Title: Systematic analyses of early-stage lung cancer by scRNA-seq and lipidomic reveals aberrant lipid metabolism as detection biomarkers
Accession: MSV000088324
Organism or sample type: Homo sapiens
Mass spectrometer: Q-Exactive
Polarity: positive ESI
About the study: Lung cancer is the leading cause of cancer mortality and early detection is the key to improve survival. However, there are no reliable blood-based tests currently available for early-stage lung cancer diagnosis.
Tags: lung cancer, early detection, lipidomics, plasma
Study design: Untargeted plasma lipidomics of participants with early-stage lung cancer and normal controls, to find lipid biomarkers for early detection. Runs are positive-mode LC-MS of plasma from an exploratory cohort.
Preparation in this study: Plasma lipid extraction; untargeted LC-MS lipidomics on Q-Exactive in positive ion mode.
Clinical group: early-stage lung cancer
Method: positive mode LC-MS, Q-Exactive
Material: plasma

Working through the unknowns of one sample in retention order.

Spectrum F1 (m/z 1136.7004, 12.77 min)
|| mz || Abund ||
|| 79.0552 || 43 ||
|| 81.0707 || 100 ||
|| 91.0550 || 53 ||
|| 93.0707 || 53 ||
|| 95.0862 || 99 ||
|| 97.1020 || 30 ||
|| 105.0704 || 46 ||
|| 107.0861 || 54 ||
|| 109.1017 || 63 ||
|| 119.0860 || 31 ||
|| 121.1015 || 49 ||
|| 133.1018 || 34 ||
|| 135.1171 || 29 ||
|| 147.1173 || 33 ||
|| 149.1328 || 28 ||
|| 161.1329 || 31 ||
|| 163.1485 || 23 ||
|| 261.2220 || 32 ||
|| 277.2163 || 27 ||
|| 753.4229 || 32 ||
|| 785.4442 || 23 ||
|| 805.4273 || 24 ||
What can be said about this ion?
By mass alone: 163.1485 C12H19+, 161.1329 C12H17+, 149.1328 C11H17+, 147.1173 C11H15+, 135.1171 C10H15+, 133.1018 C10H13+, 121.1015 C9H13+, 119.0860 C9H11+, 109.1017 C8H13+, 107.0861 C8H11+, 105.0704 C8H9+, 97.1020 C7H13+, 95.0862 C7H11+, 93.0707 C7H9+, 91.0550 C7H7+, 81.0707 C6H9+, 79.0552 C6H7+. Often a marker: 91.0550 (benzyl or tropylium); isomers are possible. No confident formula. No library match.

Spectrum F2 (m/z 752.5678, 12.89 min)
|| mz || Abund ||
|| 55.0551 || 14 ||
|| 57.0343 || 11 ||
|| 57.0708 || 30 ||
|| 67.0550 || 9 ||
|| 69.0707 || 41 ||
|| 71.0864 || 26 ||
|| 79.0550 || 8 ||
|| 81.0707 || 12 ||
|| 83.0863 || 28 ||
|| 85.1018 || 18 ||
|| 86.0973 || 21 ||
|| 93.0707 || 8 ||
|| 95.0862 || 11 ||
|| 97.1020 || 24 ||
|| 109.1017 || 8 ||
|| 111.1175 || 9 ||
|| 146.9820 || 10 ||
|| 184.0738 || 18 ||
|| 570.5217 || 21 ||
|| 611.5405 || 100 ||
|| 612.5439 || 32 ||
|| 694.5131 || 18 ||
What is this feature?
By mass alone: 111.1175 C8H15+, 109.1017 C8H13+, 97.1020 C7H13+, 95.0862 C7H11+, 93.0707 C7H9+, 86.0973 C5H12N+, 85.1018 C6H13+, 83.0863 C6H11+, 81.0707 C6H9+, 79.0550 C6H7+, 71.0864 C5H11+, 69.0707 C5H9+, 67.0550 C5H7+, 57.0708 C4H9+, 57.0343 C3H5O+, 55.0551 C4H7+. No confident formula. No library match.

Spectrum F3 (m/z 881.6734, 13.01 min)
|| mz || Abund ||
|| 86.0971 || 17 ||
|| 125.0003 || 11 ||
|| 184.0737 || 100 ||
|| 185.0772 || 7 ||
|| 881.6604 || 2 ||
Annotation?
C50H94N2O8P+; most likely C50H90NO8P as [M+NH4]+. No structure assigned. Likely class: Glycerophospholipids.
Annotated peaks: 86.0971 = C5H12N+; 125.0003 = C2H6O4P+

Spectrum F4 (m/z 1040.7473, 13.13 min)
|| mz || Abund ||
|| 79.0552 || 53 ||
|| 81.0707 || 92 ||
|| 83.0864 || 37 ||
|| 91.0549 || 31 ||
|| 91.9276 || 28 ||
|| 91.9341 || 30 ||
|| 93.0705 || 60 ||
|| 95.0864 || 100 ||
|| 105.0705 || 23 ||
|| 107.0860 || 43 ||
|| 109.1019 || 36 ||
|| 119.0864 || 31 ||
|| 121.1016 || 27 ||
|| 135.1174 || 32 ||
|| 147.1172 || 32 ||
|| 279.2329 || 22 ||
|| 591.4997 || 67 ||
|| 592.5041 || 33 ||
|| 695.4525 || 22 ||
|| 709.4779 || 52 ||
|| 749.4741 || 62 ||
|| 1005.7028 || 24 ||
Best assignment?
By mass alone: 147.1172 C11H15+, 135.1174 C10H15+, 121.1016 C9H13+, 119.0864 C9H11+, 109.1019 C8H13+, 107.0860 C8H11+, 105.0705 C8H9+, 95.0864 C7H11+, 93.0705 C7H9+, 91.0549 C7H7+, 83.0864 C6H11+, 81.0707 C6H9+, 79.0552 C6H7+. Often a marker: 91.0549 (benzyl or tropylium); isomers are possible. No confident formula. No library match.

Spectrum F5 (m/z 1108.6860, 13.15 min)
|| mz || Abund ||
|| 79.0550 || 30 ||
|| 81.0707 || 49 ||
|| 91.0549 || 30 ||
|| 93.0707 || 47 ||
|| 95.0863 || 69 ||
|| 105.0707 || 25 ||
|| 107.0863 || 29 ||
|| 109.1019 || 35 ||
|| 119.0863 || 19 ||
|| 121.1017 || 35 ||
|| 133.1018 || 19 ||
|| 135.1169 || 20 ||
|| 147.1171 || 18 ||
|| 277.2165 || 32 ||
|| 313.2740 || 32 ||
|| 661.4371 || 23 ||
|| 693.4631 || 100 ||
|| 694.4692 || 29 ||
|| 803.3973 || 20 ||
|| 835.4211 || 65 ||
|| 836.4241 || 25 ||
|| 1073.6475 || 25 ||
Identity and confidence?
By mass alone: 147.1171 C11H15+, 133.1018 C10H13+, 121.1017 C9H13+, 119.0863 C9H11+, 109.1019 C8H13+, 107.0863 C8H11+, 105.0707 C8H9+, 95.0863 C7H11+, 93.0707 C7H9+, 91.0549 C7H7+, 81.0707 C6H9+, 79.0550 C6H7+. Often a marker: 91.0549 (benzyl or tropylium); isomers are possible. No confident formula. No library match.

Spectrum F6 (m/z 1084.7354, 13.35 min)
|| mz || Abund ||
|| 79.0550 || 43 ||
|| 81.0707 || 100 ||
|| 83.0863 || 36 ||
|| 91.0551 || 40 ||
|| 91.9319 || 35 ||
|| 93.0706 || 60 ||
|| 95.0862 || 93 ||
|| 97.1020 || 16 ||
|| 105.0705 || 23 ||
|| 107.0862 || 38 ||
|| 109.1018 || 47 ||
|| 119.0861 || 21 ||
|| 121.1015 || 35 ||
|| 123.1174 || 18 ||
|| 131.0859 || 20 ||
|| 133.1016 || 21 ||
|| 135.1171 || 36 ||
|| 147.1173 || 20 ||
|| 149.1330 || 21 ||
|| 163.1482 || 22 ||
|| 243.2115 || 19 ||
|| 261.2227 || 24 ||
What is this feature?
By mass alone: 149.1330 C11H17+, 147.1173 C11H15+, 135.1171 C10H15+, 133.1016 C10H13+, 131.0859 C10H11+, 123.1174 C9H15+, 121.1015 C9H13+, 119.0861 C9H11+, 109.1018 C8H13+, 107.0862 C8H11+, 105.0705 C8H9+, 97.1020 C7H13+, 95.0862 C7H11+, 93.0706 C7H9+, 91.0551 C7H7+, 83.0863 C6H11+, 81.0707 C6H9+, 79.0550 C6H7+. Often a marker: 91.0551 (benzyl or tropylium); isomers are possible. No confident formula. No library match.

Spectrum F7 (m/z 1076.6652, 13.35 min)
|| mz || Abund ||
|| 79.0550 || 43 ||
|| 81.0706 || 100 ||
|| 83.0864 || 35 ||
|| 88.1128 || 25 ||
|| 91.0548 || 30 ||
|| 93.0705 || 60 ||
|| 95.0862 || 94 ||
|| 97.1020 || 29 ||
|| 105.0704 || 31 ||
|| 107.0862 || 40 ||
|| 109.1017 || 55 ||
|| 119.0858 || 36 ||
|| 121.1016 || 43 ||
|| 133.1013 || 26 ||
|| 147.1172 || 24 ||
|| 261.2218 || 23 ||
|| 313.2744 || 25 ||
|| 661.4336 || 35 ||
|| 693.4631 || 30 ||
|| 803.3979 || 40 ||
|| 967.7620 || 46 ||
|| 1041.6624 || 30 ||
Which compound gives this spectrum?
By mass alone: 147.1172 C11H15+, 133.1013 C10H13+, 121.1016 C9H13+, 119.0858 C9H11+, 109.1017 C8H13+, 107.0862 C8H11+, 105.0704 C8H9+, 97.1020 C7H13+, 95.0862 C7H11+, 93.0705 C7H9+, 91.0548 C7H7+, 88.1128 C5H14N+, 83.0864 C6H11+, 81.0706 C6H9+, 79.0550 C6H7+. Often a marker: 91.0548 (benzyl or tropylium); isomers are possible. No confident formula. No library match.

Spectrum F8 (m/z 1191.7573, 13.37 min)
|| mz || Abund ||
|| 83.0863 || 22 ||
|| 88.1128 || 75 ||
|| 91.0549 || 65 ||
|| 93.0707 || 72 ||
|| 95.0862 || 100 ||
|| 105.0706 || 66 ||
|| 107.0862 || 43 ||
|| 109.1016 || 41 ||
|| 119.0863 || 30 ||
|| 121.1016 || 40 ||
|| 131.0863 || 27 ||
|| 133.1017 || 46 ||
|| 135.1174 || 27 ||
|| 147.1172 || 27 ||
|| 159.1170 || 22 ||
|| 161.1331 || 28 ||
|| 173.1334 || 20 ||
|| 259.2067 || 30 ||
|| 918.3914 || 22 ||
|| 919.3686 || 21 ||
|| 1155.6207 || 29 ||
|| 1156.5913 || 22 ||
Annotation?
By mass alone: 173.1334 C13H17+, 161.1331 C12H17+, 147.1172 C11H15+, 135.1174 C10H15+, 133.1017 C10H13+, 131.0863 C10H11+, 121.1016 C9H13+, 119.0863 C9H11+, 109.1016 C8H13+, 107.0862 C8H11+, 105.0706 C8H9+, 95.0862 C7H11+, 93.0707 C7H9+, 91.0549 C7H7+, 88.1128 C5H14N+, 83.0863 C6H11+. Often a marker: 91.0549 (benzyl or tropylium); isomers are possible. No confident formula. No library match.

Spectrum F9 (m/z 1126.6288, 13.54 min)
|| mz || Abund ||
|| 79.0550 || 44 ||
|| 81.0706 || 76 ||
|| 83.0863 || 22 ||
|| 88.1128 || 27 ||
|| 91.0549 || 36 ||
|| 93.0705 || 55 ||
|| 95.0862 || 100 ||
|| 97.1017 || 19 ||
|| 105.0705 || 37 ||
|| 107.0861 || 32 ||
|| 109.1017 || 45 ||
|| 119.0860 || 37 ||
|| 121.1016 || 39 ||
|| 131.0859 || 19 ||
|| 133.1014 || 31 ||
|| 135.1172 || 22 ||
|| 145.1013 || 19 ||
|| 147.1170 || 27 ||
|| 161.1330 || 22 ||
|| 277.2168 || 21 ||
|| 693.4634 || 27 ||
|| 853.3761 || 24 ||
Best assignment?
By mass alone: 161.1330 C12H17+, 145.1013 C11H13+, 135.1172 C10H15+, 133.1014 C10H13+, 131.0859 C10H11+, 121.1016 C9H13+, 119.0860 C9H11+, 109.1017 C8H13+, 107.0861 C8H11+, 105.0705 C8H9+, 97.1017 C7H13+, 95.0862 C7H11+, 93.0705 C7H9+, 91.0549 C7H7+, 88.1128 C5H14N+, 83.0863 C6H11+, 81.0706 C6H9+, 79.0550 C6H7+. Often a marker: 91.0549 (benzyl or tropylium); isomers are possible. No confident formula. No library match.

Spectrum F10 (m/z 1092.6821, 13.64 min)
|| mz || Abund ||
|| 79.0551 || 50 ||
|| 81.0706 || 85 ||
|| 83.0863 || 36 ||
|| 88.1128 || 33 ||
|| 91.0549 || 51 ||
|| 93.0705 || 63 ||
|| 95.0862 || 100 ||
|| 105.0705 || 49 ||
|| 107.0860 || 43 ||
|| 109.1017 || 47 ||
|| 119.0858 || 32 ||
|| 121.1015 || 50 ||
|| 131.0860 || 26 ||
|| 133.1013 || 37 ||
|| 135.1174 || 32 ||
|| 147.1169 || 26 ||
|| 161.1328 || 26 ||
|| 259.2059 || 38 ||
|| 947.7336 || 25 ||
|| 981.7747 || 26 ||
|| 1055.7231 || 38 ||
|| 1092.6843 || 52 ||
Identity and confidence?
By mass alone: 161.1328 C12H17+, 135.1174 C10H15+, 133.1013 C10H13+, 131.0860 C10H11+, 121.1015 C9H13+, 119.0858 C9H11+, 109.1017 C8H13+, 107.0860 C8H11+, 105.0705 C8H9+, 95.0862 C7H11+, 93.0705 C7H9+, 91.0549 C7H7+, 88.1128 C5H14N+, 83.0863 C6H11+, 81.0706 C6H9+, 79.0551 C6H7+. Often a marker: 91.0549 (benzyl or tropylium); isomers are possible. No confident formula. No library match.

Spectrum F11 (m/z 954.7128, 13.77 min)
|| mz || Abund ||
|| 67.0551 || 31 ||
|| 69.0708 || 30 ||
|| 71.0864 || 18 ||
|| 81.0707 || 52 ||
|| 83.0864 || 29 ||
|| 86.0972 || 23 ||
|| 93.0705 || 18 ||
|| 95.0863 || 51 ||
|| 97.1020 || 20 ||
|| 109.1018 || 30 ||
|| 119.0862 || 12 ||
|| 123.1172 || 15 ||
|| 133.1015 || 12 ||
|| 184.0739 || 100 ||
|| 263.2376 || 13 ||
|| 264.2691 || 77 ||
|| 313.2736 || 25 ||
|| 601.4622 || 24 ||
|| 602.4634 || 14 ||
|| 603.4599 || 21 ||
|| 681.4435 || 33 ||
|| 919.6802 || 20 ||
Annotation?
Neutral losses: H2O + NH3 to 919.6802. By mass alone: 133.1015 C10H13+, 123.1172 C9H15+, 119.0862 C9H11+, 109.1018 C8H13+, 97.1020 C7H13+, 95.0863 C7H11+, 93.0705 C7H9+, 86.0972 C5H12N+, 83.0864 C6H11+, 81.0707 C6H9+, 71.0864 C5H11+, 69.0708 C5H9+, 67.0551 C5H7+. No confident formula. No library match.

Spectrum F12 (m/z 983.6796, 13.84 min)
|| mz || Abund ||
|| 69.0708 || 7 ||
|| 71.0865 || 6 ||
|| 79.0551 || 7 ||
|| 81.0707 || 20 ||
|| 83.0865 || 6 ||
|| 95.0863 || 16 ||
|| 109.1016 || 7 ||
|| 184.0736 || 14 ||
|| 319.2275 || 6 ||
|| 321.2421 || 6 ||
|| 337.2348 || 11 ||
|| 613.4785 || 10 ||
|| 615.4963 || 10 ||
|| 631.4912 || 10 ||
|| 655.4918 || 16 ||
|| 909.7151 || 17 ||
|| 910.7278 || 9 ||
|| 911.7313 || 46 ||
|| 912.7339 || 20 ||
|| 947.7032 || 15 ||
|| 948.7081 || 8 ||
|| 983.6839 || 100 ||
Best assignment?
Neutral losses: HCl to 947.7032. By mass alone: 109.1016 C8H13+, 95.0863 C7H11+, 83.0865 C6H11+, 81.0707 C6H9+, 79.0551 C6H7+, 71.0865 C5H11+, 69.0708 C5H9+. No confident formula. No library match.

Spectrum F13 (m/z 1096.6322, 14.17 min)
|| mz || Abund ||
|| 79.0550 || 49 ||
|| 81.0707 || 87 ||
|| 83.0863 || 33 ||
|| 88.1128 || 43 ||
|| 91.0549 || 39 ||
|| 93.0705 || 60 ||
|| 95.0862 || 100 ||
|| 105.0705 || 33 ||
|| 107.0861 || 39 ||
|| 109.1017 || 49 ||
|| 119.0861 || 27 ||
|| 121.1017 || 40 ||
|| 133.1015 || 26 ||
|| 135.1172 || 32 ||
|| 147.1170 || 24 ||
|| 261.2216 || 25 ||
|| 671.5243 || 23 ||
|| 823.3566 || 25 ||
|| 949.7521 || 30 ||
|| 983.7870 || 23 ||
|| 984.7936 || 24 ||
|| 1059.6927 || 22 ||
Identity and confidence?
By mass alone: 135.1172 C10H15+, 133.1015 C10H13+, 121.1017 C9H13+, 119.0861 C9H11+, 109.1017 C8H13+, 107.0861 C8H11+, 105.0705 C8H9+, 95.0862 C7H11+, 93.0705 C7H9+, 91.0549 C7H7+, 88.1128 C5H14N+, 83.0863 C6H11+, 81.0707 C6H9+, 79.0550 C6H7+. Often a marker: 91.0549 (benzyl or tropylium); isomers are possible. No confident formula. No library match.

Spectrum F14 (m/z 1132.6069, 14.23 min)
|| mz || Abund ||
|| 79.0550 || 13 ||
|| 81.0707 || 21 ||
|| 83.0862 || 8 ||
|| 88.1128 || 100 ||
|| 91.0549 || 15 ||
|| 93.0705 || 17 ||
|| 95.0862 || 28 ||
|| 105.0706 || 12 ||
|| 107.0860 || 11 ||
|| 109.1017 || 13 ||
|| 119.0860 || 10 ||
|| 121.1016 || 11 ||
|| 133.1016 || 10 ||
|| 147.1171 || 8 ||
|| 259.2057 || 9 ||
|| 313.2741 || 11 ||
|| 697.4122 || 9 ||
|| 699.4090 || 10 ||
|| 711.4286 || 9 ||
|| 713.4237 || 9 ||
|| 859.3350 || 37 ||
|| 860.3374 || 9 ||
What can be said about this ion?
By mass alone: 147.1171 C11H15+, 133.1016 C10H13+, 121.1016 C9H13+, 119.0860 C9H11+, 109.1017 C8H13+, 107.0860 C8H11+, 105.0706 C8H9+, 95.0862 C7H11+, 93.0705 C7H9+, 91.0549 C7H7+, 88.1128 C5H14N+, 83.0862 C6H11+, 81.0707 C6H9+, 79.0550 C6H7+. No confident formula. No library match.

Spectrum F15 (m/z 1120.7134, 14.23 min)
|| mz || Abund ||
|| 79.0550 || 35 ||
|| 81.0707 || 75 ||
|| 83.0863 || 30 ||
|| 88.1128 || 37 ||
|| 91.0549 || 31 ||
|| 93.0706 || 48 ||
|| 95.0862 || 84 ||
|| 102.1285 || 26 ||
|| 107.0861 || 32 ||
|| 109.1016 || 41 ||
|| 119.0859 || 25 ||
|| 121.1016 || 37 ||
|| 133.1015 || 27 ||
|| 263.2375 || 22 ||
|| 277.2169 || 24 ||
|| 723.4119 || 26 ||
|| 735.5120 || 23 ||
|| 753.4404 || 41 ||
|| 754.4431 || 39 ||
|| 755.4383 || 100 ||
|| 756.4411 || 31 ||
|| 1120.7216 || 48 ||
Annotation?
By mass alone: 133.1015 C10H13+, 121.1016 C9H13+, 119.0859 C9H11+, 109.1016 C8H13+, 107.0861 C8H11+, 102.1285 C6H16N+, 95.0862 C7H11+, 93.0706 C7H9+, 91.0549 C7H7+, 88.1128 C5H14N+, 83.0863 C6H11+, 81.0707 C6H9+, 79.0550 C6H7+. Often a marker: 91.0549 (benzyl or tropylium); isomers are possible. No confident formula. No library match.

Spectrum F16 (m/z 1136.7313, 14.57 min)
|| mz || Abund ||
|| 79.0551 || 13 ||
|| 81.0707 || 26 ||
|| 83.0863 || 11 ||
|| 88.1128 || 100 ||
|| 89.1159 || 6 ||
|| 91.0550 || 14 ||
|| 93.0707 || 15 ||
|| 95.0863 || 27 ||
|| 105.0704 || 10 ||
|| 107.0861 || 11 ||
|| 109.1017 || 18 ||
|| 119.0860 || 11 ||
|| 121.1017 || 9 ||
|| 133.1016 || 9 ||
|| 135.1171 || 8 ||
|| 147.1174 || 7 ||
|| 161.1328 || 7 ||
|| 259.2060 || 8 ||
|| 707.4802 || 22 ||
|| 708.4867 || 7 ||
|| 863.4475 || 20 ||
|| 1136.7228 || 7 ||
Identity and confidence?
By mass alone: 161.1328 C12H17+, 147.1174 C11H15+, 135.1171 C10H15+, 133.1016 C10H13+, 121.1017 C9H13+, 119.0860 C9H11+, 109.1017 C8H13+, 107.0861 C8H11+, 105.0704 C8H9+, 95.0863 C7H11+, 93.0707 C7H9+, 91.0550 C7H7+, 88.1128 C5H14N+, 83.0863 C6H11+, 81.0707 C6H9+, 79.0551 C6H7+. No confident formula. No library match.

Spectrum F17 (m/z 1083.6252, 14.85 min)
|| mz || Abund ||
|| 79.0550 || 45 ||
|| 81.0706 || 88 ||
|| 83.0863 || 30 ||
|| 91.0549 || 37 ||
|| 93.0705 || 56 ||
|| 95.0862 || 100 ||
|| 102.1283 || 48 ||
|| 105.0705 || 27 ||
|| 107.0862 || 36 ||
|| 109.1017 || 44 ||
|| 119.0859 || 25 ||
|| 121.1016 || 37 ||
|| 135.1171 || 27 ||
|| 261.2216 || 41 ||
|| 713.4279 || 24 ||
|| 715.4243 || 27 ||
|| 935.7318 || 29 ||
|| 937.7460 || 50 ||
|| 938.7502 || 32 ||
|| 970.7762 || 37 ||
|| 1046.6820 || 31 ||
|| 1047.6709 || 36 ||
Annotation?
By mass alone: 135.1171 C10H15+, 121.1016 C9H13+, 119.0859 C9H11+, 109.1017 C8H13+, 107.0862 C8H11+, 105.0705 C8H9+, 102.1283 C6H16N+, 95.0862 C7H11+, 93.0705 C7H9+, 91.0549 C7H7+, 83.0863 C6H11+, 81.0706 C6H9+, 79.0550 C6H7+. Often a marker: 91.0549 (benzyl or tropylium); isomers are possible. No confident formula. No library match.

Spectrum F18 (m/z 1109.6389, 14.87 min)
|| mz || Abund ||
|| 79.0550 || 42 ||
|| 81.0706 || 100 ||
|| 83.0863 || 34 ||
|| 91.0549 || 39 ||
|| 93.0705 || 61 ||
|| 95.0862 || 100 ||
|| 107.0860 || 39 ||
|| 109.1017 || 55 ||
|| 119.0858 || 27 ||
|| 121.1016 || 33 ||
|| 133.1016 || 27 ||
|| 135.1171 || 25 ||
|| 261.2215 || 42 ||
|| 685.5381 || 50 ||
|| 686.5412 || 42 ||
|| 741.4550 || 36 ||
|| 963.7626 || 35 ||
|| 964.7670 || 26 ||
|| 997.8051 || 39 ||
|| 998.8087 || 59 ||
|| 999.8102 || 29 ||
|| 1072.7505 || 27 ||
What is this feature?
By mass alone: 135.1171 C10H15+, 133.1016 C10H13+, 121.1016 C9H13+, 119.0858 C9H11+, 109.1017 C8H13+, 107.0860 C8H11+, 95.0862 C7H11+, 93.0705 C7H9+, 91.0549 C7H7+, 83.0863 C6H11+, 81.0706 C6H9+, 79.0550 C6H7+. Often a marker: 91.0549 (benzyl or tropylium); isomers are possible. No confident formula. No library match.

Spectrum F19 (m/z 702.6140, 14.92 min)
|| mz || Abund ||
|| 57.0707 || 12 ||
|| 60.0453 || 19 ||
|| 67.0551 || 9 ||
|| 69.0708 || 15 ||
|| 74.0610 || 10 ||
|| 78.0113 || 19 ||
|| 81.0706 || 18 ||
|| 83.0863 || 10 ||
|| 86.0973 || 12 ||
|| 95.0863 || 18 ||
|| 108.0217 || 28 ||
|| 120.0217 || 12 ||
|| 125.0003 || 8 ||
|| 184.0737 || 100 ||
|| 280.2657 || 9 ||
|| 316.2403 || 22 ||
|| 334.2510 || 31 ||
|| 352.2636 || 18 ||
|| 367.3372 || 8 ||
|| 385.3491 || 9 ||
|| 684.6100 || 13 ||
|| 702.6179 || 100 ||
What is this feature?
Neutral losses: H2O to 684.6100. By mass alone: 95.0863 C7H11+, 86.0973 C5H12N+, 83.0863 C6H11+, 81.0706 C6H9+, 74.0610 C3H8NO+, 69.0708 C5H9+, 67.0551 C5H7+, 60.0453 C2H6NO+, 57.0707 C4H9+. No confident formula. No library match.

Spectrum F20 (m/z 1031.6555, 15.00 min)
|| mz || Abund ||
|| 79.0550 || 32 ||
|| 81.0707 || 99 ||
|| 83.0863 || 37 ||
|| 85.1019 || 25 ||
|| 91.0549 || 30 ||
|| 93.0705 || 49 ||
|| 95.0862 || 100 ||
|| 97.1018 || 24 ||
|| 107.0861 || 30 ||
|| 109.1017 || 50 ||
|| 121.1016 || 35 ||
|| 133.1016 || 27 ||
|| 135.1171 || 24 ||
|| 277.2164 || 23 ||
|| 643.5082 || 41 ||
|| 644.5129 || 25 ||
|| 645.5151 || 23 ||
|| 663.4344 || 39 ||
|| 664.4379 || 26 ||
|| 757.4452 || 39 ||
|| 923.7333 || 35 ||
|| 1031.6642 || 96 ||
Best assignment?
By mass alone: 135.1171 C10H15+, 133.1016 C10H13+, 121.1016 C9H13+, 109.1017 C8H13+, 107.0861 C8H11+, 97.1018 C7H13+, 95.0862 C7H11+, 93.0705 C7H9+, 91.0549 C7H7+, 85.1019 C6H13+, 83.0863 C6H11+, 81.0707 C6H9+, 79.0550 C6H7+. Often a marker: 91.0549 (benzyl or tropylium); isomers are possible. No confident formula. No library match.

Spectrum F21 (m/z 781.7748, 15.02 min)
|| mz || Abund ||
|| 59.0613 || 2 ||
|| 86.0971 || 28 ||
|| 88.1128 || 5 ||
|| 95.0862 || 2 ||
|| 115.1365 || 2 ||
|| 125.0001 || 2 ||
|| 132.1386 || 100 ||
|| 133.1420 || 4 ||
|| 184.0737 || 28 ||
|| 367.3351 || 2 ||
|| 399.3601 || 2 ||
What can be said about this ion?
By mass alone: 132.1386 C7H18NO+, 86.0971 C5H12N+. No confident formula. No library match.

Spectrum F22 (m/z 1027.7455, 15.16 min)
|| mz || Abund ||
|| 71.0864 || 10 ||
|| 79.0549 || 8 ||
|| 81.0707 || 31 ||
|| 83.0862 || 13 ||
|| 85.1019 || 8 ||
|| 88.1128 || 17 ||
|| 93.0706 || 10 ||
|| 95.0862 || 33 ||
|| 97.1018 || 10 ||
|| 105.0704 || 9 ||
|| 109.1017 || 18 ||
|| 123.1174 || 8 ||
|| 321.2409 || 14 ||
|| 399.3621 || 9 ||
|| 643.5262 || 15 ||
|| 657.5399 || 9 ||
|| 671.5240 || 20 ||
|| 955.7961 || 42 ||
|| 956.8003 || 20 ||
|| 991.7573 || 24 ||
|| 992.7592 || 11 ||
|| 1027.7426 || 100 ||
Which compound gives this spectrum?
By mass alone: 123.1174 C9H15+, 109.1017 C8H13+, 105.0704 C8H9+, 97.1018 C7H13+, 95.0862 C7H11+, 93.0706 C7H9+, 88.1128 C5H14N+, 85.1019 C6H13+, 83.0862 C6H11+, 81.0707 C6H9+, 79.0549 C6H7+, 71.0864 C5H11+. No confident formula. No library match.
